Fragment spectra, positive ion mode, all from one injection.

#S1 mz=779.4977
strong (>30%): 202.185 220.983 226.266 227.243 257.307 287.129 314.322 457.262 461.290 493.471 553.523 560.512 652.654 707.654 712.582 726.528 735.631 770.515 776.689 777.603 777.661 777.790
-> Best ion formula, uncertain: C38H76KO13+. Another ion of the same compound would help confirm this. RT = 8.4 min

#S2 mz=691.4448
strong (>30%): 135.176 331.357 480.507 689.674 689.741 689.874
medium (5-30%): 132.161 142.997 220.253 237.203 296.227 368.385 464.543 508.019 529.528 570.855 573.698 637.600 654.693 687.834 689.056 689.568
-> Best ion formula, uncertain: C34H68KO11+. Another ion of the same compound would help confirm this. RT = 8.4 min

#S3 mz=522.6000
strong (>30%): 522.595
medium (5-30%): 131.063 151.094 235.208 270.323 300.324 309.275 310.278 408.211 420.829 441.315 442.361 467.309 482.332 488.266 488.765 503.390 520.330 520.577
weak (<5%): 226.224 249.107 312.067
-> Best ion formula, uncertain: C36H76N+. This scan alone may not settle the call. RT = 8.9 min

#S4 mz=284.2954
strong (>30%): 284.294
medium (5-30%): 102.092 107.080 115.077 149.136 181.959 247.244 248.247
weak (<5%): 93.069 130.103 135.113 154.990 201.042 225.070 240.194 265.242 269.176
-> Best ion formula, uncertain: C18H38NO+. RT = 8.9 min

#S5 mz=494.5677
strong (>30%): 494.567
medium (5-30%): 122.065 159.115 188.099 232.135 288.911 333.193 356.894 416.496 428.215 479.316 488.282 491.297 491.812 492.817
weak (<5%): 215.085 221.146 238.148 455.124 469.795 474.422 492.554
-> Best ion formula, uncertain: C34H72N+. This scan alone may not settle the call. RT = 9.2 min

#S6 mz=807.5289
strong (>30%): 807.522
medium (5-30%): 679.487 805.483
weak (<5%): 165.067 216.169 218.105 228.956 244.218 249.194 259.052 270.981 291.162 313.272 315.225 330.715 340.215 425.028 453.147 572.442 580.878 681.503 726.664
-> Best ion formula, uncertain: C44H81KO8P+. Another ion of the same compound would help confirm this. RT = 9.4 min

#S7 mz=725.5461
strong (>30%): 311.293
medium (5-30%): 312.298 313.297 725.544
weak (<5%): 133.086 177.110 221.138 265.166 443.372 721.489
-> Tentatively CCCCCCCCCCCCCCCCCC(=O)OCCOCCOCCOCCOCCOCCOCCOCCOCCOCCO or a related isomer (C38H76O12, [M+H]+). Estimated probability 0.54. RT = 9.5 min.
Structure candidates for C38H76O12 [M+H]+, most likely first: CCCCCCCCCCCCCCCCCC(=O)OCCOCCOCCOCCOCCOCCOCCOCCOCCOCCO: 54% | none of these: 46%

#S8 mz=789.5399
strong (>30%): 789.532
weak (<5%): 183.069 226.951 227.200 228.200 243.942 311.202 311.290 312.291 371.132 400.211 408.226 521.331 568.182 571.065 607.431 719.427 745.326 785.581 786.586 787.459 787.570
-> Best ion formula, uncertain: C40H78NaO13+. Another ion of the same compound would help confirm this. RT = 9.5 min

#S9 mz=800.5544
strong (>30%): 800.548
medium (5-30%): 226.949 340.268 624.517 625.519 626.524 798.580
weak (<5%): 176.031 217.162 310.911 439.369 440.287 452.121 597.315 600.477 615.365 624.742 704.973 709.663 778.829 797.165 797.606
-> Precursor loses C6H8O6 to 624.517. Best ion formula, uncertain: C43H78NO12+. Another ion of the same compound would help confirm this. RT = 9.6 min

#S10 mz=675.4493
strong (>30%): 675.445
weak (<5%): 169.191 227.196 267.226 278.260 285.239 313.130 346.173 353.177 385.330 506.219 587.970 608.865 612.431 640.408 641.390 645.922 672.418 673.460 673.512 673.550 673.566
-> Best ion formula, uncertain: C34H68KO10+. Another ion of the same compound would help confirm this. RT = 9.6 min

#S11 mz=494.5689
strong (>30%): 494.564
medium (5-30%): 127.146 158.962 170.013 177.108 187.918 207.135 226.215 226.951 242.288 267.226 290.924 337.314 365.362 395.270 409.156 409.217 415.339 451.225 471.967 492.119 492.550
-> Best ion formula, uncertain: C34H72N+. This scan alone may not settle the call. RT = 9.8 min

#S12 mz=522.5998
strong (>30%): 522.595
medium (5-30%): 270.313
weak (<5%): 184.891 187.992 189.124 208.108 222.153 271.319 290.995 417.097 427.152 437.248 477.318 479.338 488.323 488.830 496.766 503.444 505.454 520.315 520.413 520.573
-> Best ion formula, uncertain: C36H76N+. This scan alone may not settle the call. RT = 9.9 min

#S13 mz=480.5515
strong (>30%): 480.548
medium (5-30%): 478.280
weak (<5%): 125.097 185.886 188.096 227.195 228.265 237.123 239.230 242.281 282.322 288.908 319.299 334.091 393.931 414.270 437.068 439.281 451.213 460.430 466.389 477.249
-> Best ion formula, uncertain: C33H70N+. This scan alone may not settle the call. RT = 10.2 min

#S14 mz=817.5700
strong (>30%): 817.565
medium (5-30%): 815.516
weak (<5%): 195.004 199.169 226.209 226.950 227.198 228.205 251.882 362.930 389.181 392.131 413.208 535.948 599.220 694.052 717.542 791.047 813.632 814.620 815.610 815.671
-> Best ion formula, uncertain: C42H82NaO13+. Another ion of the same compound would help confirm this. RT = 10.4 min

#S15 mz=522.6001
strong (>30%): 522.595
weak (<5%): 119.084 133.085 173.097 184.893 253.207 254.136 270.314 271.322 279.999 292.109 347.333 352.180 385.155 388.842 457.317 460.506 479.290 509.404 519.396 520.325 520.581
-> Best ion formula, uncertain: C36H76N+. This scan alone may not settle the call. RT = 10.4 min

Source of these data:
Organism or sample type: Cyanobacteria
Mass spectrometer: maXis
Preparation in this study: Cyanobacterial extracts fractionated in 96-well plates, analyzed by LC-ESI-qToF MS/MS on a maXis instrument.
Run details: method: LC-ESI-qToF MS/MS, maXis
Study: Cyanobacteria
